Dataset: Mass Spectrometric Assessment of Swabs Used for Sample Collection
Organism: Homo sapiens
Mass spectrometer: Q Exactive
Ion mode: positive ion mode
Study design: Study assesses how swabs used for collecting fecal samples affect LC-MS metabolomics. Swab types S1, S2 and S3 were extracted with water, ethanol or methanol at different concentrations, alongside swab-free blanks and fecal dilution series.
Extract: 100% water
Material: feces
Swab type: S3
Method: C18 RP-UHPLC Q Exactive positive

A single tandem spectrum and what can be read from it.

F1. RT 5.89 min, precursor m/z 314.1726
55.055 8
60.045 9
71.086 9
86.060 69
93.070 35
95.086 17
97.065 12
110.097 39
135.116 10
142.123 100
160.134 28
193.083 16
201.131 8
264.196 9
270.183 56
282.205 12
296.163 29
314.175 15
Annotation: Best ion formula, uncertain: C17H25NNaO3+.
Annotated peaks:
- 55.055: C4H7+
- 60.045: C2H6NO+
- 71.086: C5H11+
- 86.060: C4H8NO+
- 93.070: C7H9+
- 95.086: C7H11+
- 97.065: C6H9O+
- 110.097: C7H12N+
- 135.116: C10H15+ (loss of C7H10NNaO3)
- 142.123: C8H16NO+ (loss of C9H9NaO2)
- 160.134: C8H18NO2+ (loss of C9H7NaO)
- 193.083: C9H14NaO3+ (loss of C8H11N)
- 270.183: C16H25NNaO+ (loss of CO2)
- 296.163: C17H23NNaO2+ (loss of H2O)
- 314.175: precursor
